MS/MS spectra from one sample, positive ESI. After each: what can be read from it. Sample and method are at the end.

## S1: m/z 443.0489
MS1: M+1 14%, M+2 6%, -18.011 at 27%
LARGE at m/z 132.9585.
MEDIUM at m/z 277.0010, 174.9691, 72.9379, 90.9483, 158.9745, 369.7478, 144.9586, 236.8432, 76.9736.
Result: Reads as inorganic or metal-containing ion. Retention time: 1.7 min. Collision energy 60.

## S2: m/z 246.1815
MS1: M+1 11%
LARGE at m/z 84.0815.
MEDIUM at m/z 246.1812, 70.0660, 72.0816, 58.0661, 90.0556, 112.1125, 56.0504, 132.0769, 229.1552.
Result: Losses from the precursor: NH3 to 229.1552. Peaks explained: 84.0815 C5H10N+, 70.0660 C4H8N+. Tentatively N8-succinylspermidine, NCCCNCCCCNC(=O)CCC(=O)O (C11H23N3O3, [M+H]+). Retention time: 1.5 min. Collision energy 60.
Candidates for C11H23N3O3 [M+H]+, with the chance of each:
N8-succinylspermidine, NCCCNCCCCNC(=O)CCC(=O)O: 0.56
other: 0.44

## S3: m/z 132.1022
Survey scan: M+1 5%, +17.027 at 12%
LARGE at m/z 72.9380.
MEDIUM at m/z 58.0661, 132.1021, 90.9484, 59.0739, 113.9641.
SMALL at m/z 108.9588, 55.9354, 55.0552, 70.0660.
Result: C6H14NO2+; most likely C6H13NO2 as [M+H]+. No structure assigned. Some main peaks are unassigned, so the spectrum may be mixed. Retention time: 1.6 min. Collision energy 60.

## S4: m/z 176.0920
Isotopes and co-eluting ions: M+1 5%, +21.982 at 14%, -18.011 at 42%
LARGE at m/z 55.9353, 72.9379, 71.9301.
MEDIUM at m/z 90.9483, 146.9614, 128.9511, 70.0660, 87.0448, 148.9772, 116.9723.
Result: C7H14NO4+; most likely C7H13NO4 as [M+H]+. No structure assigned. Some main peaks are unassigned, so the spectrum may be mixed. Retention time: 1.8 min. Collision energy 60.

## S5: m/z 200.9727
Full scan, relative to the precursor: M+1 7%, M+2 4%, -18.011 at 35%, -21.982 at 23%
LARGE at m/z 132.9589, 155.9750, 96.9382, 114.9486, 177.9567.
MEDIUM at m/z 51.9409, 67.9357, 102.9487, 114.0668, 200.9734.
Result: Reads as inorganic or metal-containing ion. Retention time: 1.7 min. Collision energy 60.

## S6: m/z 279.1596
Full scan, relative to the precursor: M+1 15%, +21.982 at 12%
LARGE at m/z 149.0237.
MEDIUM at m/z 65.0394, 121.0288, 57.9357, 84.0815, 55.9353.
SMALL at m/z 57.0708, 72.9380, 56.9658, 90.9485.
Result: Fragments with one fitting formula: 84.0815 C5H10N+, 65.0394 C5H5+. Retention time: 1.7 min. Collision energy 60.

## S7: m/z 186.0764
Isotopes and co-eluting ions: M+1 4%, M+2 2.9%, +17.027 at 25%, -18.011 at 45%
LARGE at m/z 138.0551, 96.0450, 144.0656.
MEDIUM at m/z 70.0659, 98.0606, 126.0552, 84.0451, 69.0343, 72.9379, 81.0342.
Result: Losses from the precursor: C2H2O to 144.0656, C2H4O2 to 126.0552. Assigned ions: 144.0656 C6H10NO3+, 138.0551 C7H8NO2+, 96.0450 C5H6NO+, 70.0659 C4H8N+. C8H12NO4+; most likely C8H15NO6 as [M+H-2H2O]+. No structure assigned. Retention time: 1.6 min. Collision energy 60.
Candidates, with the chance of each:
N-acetylglucosamine, CC(=O)NC1C(O)OC(CO)C(O)C1O as [M+H-2H2O]+: 0.27
CC(=O)NC1C2OCC(O2)C(O)C1O as [M+H-H2O]+: 0.17
N-Acetyl-D-Mannosamine, CC(=O)NC(C=O)C(O)C(O)C(O)CO as [M+H-2H2O]+: 0.13
CC(=O)NC1=CC(O)C(CO)OC1O as [M+H-H2O]+: 0.04
other: 0.39

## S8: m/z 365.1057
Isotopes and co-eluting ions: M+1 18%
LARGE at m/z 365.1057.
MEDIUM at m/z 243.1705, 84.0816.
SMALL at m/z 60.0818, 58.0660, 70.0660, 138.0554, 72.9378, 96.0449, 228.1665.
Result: Fragments with one fitting formula: 138.0554 C7H8NO2+, 96.0449 C5H6NO+, 84.0816 C5H10N+, 70.0660 C4H8N+. Commonly read as 84.0816 (lysine or pipecolate immonium), 70.0660 (proline immonium), though other structures fit. Retention time: 1.6 min. Collision energy 60.

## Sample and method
MS platform: Thermo Q Exactive Orbitrap
Run details: run type: pooled QC; duration: 2 weeks; material: Feces; chromatography: Reversed phase; ACQUITY UPLC HSS T3 (100 x 2.1mm, 1.8um)
Data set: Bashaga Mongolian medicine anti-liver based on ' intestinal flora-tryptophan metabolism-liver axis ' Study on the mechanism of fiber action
